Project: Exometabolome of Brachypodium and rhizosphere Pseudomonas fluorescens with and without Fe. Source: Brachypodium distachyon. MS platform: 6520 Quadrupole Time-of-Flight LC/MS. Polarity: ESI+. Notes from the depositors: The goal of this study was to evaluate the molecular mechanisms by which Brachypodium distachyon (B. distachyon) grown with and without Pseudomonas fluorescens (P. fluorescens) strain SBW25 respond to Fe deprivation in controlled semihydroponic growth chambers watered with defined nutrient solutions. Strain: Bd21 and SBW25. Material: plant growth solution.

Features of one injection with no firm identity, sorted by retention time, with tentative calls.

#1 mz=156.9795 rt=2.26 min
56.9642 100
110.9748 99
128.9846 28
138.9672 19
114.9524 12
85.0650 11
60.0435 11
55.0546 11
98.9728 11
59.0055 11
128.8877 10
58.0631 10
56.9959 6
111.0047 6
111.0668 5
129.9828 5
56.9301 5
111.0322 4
Reads as inorganic or metal-containing ion. (p = 0.80)

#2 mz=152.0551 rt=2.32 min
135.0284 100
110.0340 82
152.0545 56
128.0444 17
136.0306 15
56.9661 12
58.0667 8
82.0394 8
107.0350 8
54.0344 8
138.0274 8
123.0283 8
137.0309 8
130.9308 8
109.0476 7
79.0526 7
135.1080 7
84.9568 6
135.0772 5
Ion formula C5H6N5O+; adduct and structure open. This scan alone may not settle the call. (p = 0.98).
Annotated peaks: 54.0344 C3H4N+; 82.0394 C3H4N3+; 107.0350 C4H3N4+; 110.0340 C4H4N3O+; 123.0283 C4H3N4O+; 135.0284 C5H3N4O+; 152.0545 precursor

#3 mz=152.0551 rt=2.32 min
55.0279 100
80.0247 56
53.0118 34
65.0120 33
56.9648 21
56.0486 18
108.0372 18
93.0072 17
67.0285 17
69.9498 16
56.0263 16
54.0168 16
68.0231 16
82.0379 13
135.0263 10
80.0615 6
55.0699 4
Ion formula C5H6N5O+; adduct and structure open. This scan alone may not settle the call. (p = 0.98).
Annotated peaks: 55.0279 C2H3N2+; 56.0486 C3H6N+; 65.0120 C3HN2+; 67.0285 C3H3N2+; 93.0072 C4HN2O+

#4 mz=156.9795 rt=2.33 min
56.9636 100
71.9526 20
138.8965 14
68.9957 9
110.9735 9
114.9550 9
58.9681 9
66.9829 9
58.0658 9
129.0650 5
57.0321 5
Reads as inorganic or metal-containing ion. (p = 0.80)

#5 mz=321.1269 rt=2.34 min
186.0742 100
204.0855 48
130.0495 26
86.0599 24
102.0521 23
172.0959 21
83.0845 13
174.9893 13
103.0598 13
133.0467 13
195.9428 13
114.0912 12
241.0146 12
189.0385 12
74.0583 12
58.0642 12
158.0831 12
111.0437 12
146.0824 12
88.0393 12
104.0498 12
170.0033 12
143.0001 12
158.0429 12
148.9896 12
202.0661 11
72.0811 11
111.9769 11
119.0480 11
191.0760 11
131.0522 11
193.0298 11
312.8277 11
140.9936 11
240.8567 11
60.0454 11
C12H21N2O8+; most likely C12H20N2O8 as [M+H]+. No structure assigned. This scan alone may not settle the call. (p = 0.88).
Candidates for C12H20N2O8 [M+H]+, with the chance of each: 3-epi-3-hydroxy-2'-deoxymugineic acid, O=C(O)C(O)CCNC(CCN1CC(O)C1C(=O)O)C(=O)O (12%); Mugineic acid, O=C(O)C(O)CCNC(C(=O)O)C(O)CN1CCC1C(=O)O (4%); none of these (84%)
Annotated peaks: 58.0642 C3H8N+; 72.0811 C4H10N+; 83.0845 C6H11+; 86.0599 C4H8NO+; 88.0393 C3H6NO2+; 111.0437 C6H7O2+; 114.0912 C6H12NO+; 119.0480 C8H7O+; 130.0495 C5H8NO3+; 146.0824 C9H10N2+•; 158.0429 C6H8NO4+; 158.0831 C10H10N2+•; 172.0959 C8H14NO3+; 186.0742 C8H12NO4+; 189.0385 C7H9O6+; 204.0855 C8H14NO5+

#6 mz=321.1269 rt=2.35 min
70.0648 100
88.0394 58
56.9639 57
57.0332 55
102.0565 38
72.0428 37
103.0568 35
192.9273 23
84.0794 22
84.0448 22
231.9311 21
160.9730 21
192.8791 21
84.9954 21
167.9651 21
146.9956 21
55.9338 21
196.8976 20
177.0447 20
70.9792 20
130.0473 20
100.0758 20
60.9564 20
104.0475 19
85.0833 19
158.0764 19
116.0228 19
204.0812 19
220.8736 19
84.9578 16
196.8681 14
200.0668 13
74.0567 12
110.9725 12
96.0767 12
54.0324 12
Best ion formula, uncertain: C12H21N2O8+. Some main peaks are unassigned, so the spectrum may be mixed.

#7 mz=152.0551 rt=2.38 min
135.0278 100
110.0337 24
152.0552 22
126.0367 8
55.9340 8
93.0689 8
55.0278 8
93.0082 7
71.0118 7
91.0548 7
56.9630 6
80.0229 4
Ion formula C5H6N5O+; adduct and structure open. This scan alone may not settle the call.

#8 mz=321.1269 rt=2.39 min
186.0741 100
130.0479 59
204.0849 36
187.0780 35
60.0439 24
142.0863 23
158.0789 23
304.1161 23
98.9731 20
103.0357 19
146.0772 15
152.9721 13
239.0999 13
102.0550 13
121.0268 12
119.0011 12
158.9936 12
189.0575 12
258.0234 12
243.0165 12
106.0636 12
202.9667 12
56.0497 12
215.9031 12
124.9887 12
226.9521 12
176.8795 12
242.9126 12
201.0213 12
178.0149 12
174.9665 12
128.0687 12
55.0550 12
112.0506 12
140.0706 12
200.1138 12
C12H21N2O8+; most likely C12H20N2O8 as [M+H]+. No structure assigned. Class: Carboxylic acids and derivatives. (p = 0.88).
Candidates for C12H20N2O8 [M+H]+, with the chance of each: Mugineic acid, O=C(O)C(O)CCNC(C(=O)O)C(O)CN1CCC1C(=O)O (38%); 3-epi-3-hydroxy-2'-deoxymugineic acid, O=C(O)C(O)CCNC(CCN1CC(O)C1C(=O)O)C(=O)O (18%); none of these (44%)
Annotated peaks: 56.0497 C3H6N+; 60.0439 C2H6NO+; 102.0550 C4H8NO2+; 106.0636 C7H8N+; 121.0268 C7H5O2+; 128.0687 C6H10NO2+; 130.0479 C5H8NO3+; 158.0789 C7H12NO3+; 186.0741 C8H12NO4+; 204.0849 C8H14NO5+; 239.0999 C11H15N2O4+

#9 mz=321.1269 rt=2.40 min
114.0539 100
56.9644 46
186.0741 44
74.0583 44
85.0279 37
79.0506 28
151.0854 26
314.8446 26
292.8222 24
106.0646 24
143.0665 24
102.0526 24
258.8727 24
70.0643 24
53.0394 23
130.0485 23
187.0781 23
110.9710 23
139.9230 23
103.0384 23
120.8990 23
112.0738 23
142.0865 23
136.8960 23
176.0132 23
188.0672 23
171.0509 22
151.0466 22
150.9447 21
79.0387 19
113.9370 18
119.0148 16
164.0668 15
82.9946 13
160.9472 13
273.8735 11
[M+H]+ of C12H20N2O8; best candidate, uncertain: Mugineic acid, O=C(O)C(O)CCNC(C(=O)O)C(O)CN1CCC1C(=O)O.

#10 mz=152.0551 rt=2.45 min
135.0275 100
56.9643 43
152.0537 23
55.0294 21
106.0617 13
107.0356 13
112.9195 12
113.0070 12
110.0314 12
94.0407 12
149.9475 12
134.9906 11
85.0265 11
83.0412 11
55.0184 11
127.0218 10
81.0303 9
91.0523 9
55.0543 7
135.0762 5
Ion formula C5H6N5O+; adduct and structure open. This scan alone may not settle the call.

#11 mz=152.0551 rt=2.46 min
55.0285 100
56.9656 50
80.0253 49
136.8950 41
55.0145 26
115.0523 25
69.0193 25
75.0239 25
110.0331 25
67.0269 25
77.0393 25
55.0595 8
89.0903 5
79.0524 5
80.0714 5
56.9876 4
Ion formula C5H6N5O+; adduct and structure open. Some main peaks are unassigned, so the spectrum may be mixed.

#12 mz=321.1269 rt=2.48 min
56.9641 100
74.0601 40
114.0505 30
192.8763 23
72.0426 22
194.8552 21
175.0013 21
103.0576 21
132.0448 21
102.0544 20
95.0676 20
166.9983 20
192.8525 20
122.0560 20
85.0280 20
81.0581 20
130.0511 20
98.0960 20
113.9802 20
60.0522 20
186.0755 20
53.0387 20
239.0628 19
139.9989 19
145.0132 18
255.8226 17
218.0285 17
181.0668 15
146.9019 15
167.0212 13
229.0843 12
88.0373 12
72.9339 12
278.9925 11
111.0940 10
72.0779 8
Best ion formula, uncertain: C12H21N2O8+.

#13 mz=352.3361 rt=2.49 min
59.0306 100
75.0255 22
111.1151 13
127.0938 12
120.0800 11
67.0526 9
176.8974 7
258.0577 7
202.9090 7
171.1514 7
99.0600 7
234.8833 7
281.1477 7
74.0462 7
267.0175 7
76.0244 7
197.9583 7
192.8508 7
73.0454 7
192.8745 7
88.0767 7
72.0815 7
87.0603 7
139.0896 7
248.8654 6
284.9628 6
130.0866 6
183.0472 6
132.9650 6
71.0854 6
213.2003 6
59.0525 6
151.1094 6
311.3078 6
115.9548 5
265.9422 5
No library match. No confident formula. By mass alone: 120.0800 C8H10N+, 111.1151 C8H15+, 71.0854 C5H11+.

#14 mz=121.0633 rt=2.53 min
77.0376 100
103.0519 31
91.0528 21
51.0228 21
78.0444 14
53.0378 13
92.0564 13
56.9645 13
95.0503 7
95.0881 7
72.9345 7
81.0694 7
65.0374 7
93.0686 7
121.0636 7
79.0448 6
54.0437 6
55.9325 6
Ion formula C8H9O+; adduct and structure open. This scan alone may not settle the call. (p = 0.91).
Annotated peaks: 51.0228 C4H3+; 53.0378 C4H5+; 65.0374 C5H5+; 77.0376 C6H5+; 91.0528 C7H7+; 93.0686 C7H9+; 121.0636 precursor

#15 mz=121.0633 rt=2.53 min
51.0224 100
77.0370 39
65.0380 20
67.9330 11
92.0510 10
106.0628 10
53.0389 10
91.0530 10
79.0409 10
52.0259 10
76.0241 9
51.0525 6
Best ion formula, uncertain: C8H9O+. This scan alone may not settle the call. (p = 0.78).
Annotated peaks: 51.0224 C4H3+; 53.0389 C4H5+; 65.0380 C5H5+; 77.0370 C6H5+; 91.0530 C7H7+

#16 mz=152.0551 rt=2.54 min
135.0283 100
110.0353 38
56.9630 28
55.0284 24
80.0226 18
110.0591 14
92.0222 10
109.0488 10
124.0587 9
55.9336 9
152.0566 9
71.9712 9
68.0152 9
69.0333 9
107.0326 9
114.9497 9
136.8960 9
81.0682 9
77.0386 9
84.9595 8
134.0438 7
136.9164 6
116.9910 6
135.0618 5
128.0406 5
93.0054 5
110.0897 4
Ion formula C5H6N5O+; adduct and structure open. This scan alone may not settle the call. (p = 0.96).
Annotated peaks: 55.0284 C2H3N2+; 80.0226 C3H2N3+; 135.0283 C5H3N4O+; 152.0566 precursor
